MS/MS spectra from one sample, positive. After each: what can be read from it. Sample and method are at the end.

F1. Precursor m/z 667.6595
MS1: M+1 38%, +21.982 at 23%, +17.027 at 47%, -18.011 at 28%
57.0343 273 C3H5O+
57.0707 899 C4H9+
69.0705 100 C5H9+
71.0862 850 C5H11+
75.0447 129 C3H7O2+
81.0704 184 C6H9+
83.0859 97 C6H11+
85.1017 478 C6H13+
95.0860 268 C7H11+
97.0367 205
97.1014 131 C7H13+
102.1279 146
109.1017 182 C8H13+
123.1168 112 C9H15+
153.0912 102 C9H13O2+
397.3673 524
425.3983 1000
649.6493 495 C43H85O3+ loss of H2O
Result: Composition C43H87O4+; not identified further. Likely class: Glycerolipids. Estimated probability 0.99. It comes off at 950 s. Energy setting: 30.

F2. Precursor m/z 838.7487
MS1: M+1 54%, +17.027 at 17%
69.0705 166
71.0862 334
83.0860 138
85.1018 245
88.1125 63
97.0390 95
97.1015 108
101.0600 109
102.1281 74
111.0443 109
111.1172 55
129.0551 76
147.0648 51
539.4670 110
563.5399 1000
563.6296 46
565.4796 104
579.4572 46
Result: Small ions: 129.0551 C6H9O3+, 111.1172 C8H15+, 111.0443 C6H7O2+, 102.1281 C6H16N+, 101.0600 C5H9O2+, 97.1015 C7H13+, 88.1125 C5H14N+, 85.1018 C6H13+, 83.0860 C6H11+, 69.0705 C5H9+. No confident formula. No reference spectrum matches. It comes off at 951 s. Energy setting: 30.

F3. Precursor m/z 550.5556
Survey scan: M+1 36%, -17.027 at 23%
55.0550 400 C4H7+
57.0707 847 C4H9+
69.0704 1000 C5H9+
71.0862 532 C5H11+
81.0702 245 C6H9+
83.0859 771 C6H11+
85.1017 415 C6H13+
97.0343 284
97.0394 220
97.1015 647 C7H13+
107.0496 205 C7H7O+
109.1014 258 C8H13+
111.1171 433 C8H15+
121.1016 348 C9H13+
209.1898 289 C14H25O+
219.2099 589
237.2217 521 C16H29O+
255.2324 368 C16H31O2+
Result: Tentative composition C36H72NO2+. Estimated probability 0.71. It comes off at 951 s. Energy setting: 30.
Possible structures for C36H68O2 [M+NH4]+ (probability): [(Z)-icos-8-enyl] (Z)-hexadec-6-enoate, CCCCCCCCCC=CCCCCC(=O)OCCCCCCCC=CCCCCCCCCCCC (30%) | CCCCCCC=CCCCCCCCC(=O)OCC=C(C)CCCC(C)CCCC(C)CCCC(C)C (11%) | none of these (59%)

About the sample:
Source: Mus musculus
Instrument: Thermo Q Exactive Plus Orbitrap
Sample: time: 48 hours after transfection; method: positive ionization, reversed phase lipidomics; strain: N2A Piezo1 knockout cell line; material: Neuro2A cells; chromatography: Reversed phase; Agilent InfinityLab Poroshell 120 EC-C18 (100 x 3mm,2.7um)
Dataset: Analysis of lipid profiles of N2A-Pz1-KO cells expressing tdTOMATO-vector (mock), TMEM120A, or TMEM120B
